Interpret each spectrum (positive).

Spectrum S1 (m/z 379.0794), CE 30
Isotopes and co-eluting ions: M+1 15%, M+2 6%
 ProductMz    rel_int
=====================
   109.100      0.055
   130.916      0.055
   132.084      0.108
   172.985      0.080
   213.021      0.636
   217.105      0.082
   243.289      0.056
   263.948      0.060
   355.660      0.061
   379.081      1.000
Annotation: Composition C16H20KO8+; not identified further. Another ion of the same compound would help confirm this. It comes off at 387 s.

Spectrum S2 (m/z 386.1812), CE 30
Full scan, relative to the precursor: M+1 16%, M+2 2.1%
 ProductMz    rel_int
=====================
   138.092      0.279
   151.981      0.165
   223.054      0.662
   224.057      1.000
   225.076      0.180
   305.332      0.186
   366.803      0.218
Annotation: Ion formula probably C18H28NO8+. This scan alone may not settle the call. It comes off at 388 s.

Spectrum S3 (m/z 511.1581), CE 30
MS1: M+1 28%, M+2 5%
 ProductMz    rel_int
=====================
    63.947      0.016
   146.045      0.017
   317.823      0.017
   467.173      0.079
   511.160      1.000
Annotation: Composition C22H32KO11+; not identified further. Another ion of the same compound would help confirm this. It comes off at 383 s.

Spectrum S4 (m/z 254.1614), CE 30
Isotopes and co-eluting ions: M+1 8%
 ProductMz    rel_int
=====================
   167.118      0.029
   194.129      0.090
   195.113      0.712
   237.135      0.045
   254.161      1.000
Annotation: [M+H]+ of C11H19N5O2; a weak lead is Verpacamide A, NC(N)=NCCCC1NC(=O)C2CCCN2C1=O or something close to it. Class: Carboxylic acids and derivatives. It comes off at 389 s.
Possible structures for C11H19N5O2 [M+H]+ (probability): Verpacamide A, NC(N)=NCCCC1NC(=O)C2CCCN2C1=O 60%; not listed 40%
Peaks: 167.118 C9H15N2O+ (C2H5N3O lost); 194.129 C10H16N3O+ (CH4N2O lost); 195.113 C10H15N2O2+ (CH5N3 lost); 237.135 C11H17N4O2+ (NH3 lost); 254.161 C11H20N5O2+ precursor

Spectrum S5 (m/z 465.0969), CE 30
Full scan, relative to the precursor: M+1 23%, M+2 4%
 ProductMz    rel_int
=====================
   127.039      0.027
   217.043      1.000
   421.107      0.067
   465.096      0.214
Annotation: [M+H]+ of C20H20N2O9S; a weak lead is Hydroxycamalexin-#1 O-Malonylhexoside, O=C(O)CC(=O)OCC1OC(Oc2ccc3[nH]cc(-c4nccs4)c3c2)C(O)C(O)C1O or something close to it. It comes off at 388 s.
Possible structures for C20H20N2O9S [M+H]+ (probability): Hydroxycamalexin-#1 O-Malonylhexoside, O=C(O)CC(=O)OCC1OC(Oc2ccc3[nH]cc(-c4nccs4)c3c2)C(O)C(O)C1O 66%; O=C(O)CC(=O)OCC1OC(Oc2cccc3[nH]cc(-c4nccs4)c23)C(O)C(O)C1O (in silico) 3%; not listed 31%
Peaks: 217.043 C11H9N2OS+; 421.107 C19H21N2O7S+ (CO2 lost); 465.096 C20H21N2O9S+ precursor

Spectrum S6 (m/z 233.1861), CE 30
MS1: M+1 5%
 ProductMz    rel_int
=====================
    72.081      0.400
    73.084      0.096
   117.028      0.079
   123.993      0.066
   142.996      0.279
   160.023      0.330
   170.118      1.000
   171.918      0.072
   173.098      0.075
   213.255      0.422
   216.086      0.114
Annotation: Ion formula probably C11H25N2O3+. It comes off at 388 s.
Possible structures for C11H21NO3 [M+NH4]+ (probability): Ethyl 3-(N-butylacetamido)propionate, CCCCN(CCC(=O)OCC)C(C)=O 18%; not listed 82%
Peaks: 72.081 C4H10N+ (C7H15NO3 lost); 170.118 C9H16NO2+ (C2H9NO lost)

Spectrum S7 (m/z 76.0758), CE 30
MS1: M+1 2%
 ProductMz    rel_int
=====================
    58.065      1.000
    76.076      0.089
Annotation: Likely 1-Amino-2-propanol, CC(O)CN (C3H9NO, [M+H]+). Class: Organonitrogen compounds. It comes off at 385 s.
Possible structures for C3H9NO [M+H]+ (probability): 1-Amino-2-propanol, CC(O)CN 73%; 3-Amino-1-propanol, NCCCO 8%; Alaninol, CC(N)CO 6%; not listed 13%
Peaks: 58.065 C3H8N+ (H2O lost); 76.076 C3H10NO+ precursor

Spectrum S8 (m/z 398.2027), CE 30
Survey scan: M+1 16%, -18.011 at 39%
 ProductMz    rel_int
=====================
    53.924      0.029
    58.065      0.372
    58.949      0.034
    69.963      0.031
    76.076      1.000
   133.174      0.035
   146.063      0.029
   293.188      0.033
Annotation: Ion formula probably C16H32NO10+. It comes off at 387 s.
Peaks: 58.065 C3H8N+; 76.076 C3H10NO+

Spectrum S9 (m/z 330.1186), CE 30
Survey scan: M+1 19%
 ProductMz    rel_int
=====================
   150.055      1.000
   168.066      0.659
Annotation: Likely formula C14H19NO8 ([M+H]+, ion C14H20NO8+). It comes off at 384 s.
Peaks: 150.055 C8H8NO2+ (C6H12O6 lost); 168.066 C8H10NO3+ (C6H10O5 lost)

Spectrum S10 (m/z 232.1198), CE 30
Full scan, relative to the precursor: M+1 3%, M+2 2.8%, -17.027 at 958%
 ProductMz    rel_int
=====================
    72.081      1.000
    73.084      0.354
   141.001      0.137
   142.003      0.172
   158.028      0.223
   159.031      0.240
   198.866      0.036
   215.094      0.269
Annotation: Precursor loses NH3 to 215.094. By mass alone: 72.081 C4H10N+. It comes off at 389 s.

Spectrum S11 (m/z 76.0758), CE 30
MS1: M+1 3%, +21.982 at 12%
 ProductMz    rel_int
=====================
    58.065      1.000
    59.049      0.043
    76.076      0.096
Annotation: Likely 1-Amino-2-propanol, CC(O)CN (C3H9NO, [M+H]+). It comes off at 388 s.
Possible structures for C3H9NO [M+H]+ (probability): 1-Amino-2-propanol, CC(O)CN 73%; 3-Amino-1-propanol, NCCCO 8%; Alaninol, CC(N)CO 6%; not listed 13%
Peaks: 58.065 C3H8N+ (H2O lost); 59.049 C3H7O+ (NH3 lost); 76.076 C3H10NO+ precursor

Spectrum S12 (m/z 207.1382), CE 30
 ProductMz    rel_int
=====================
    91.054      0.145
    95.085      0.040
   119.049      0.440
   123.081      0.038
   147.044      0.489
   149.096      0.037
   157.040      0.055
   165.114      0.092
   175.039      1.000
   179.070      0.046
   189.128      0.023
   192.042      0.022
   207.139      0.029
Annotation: Ion formula probably C13H19O2+. Some main peaks are unassigned, so the spectrum may be mixed. The spectrum may be mixed. It comes off at 383 s.

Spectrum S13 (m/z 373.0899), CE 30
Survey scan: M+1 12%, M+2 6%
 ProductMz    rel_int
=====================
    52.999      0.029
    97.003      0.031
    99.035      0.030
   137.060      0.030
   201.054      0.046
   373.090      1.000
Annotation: Composition C14H22KO9+; not identified further. Another ion of the same compound would help confirm this. It comes off at 385 s.

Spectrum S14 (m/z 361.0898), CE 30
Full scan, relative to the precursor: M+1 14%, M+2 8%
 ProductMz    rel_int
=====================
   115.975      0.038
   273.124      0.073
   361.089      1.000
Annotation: Composition C13H22KO9+; not identified further. Another ion of the same compound would help confirm this. It comes off at 386 s.

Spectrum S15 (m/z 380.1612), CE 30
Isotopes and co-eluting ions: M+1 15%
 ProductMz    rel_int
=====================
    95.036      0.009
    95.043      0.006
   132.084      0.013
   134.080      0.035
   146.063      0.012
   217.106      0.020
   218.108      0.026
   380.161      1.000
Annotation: Composition C14H28NaO10+; not identified further. The selected precursor is its M+1 isotope peak. It comes off at 383 s.

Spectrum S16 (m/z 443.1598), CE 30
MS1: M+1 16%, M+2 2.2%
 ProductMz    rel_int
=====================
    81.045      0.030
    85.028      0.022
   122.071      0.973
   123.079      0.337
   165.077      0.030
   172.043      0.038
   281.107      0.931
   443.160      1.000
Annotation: Ion formula probably C18H27N4O7S+. It comes off at 388 s.
Possible structures for C18H26N4O7S [M+H]+ (probability): Cc1ncc(Cn2c(C)c(CCOC3OC(CO)C(O)C(O)C3O)sc2=O)c(N)n1 (in silico) 17%; not listed 83%
Peaks: 122.071 C6H8N3+; 123.079 C6H9N3+•; 281.107 C12H17N4O2S+ (C6H10O5 lost); 443.160 C18H27N4O7S+ precursor

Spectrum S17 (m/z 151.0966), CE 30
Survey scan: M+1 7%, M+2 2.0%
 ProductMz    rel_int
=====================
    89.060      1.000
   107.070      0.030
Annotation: [M+H]+ of C6H14O4; a weak lead is Triethylene glycol, OCCOCCOCCO or something close to it. It comes off at 390 s.
Possible structures for C6H14O4 [M+H]+ (probability): Triethylene glycol, OCCOCCOCCO 48%; not listed 52%
Peaks: 89.060 C4H9O2+ (C2H6O2 lost)

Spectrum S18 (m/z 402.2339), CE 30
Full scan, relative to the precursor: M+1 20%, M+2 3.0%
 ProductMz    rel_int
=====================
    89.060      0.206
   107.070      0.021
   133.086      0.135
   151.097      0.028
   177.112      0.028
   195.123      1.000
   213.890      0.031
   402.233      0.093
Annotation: Ranked ion formulas (unconfirmed): C16H36NO10+ (93% of fragment height). Top candidate: [M+NH4]+ of C16H32O10. Assuming C16H36NO10+: main product ions: 195.123 C8H19O5+, 133.086 C6H13O3+, 89.060 C4H9O2+. It comes off at 382 s.

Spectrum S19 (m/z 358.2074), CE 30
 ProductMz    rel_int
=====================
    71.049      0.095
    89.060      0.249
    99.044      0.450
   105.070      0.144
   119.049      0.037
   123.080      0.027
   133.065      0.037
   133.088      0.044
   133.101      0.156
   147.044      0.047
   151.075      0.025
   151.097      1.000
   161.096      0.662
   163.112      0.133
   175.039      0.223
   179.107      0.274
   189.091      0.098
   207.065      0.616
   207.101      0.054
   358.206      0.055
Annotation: By mass alone: 151.097 C6H15O4+, 133.101 C10H13+, 105.070 C8H9+, 99.044 C5H7O2+, 89.060 C4H9O2+, 71.049 C4H7O+. The spectrum may be mixed. It comes off at 389 s.

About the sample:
Source: Arabidopsis thaliana
Mass spectrometer: Thermo Q Exactive HF hybrid Orbitrap
Method: HILIC amide, positive mode
Material: plant tissue
Study: Arabidopsis Nit1 knockout metabolomics
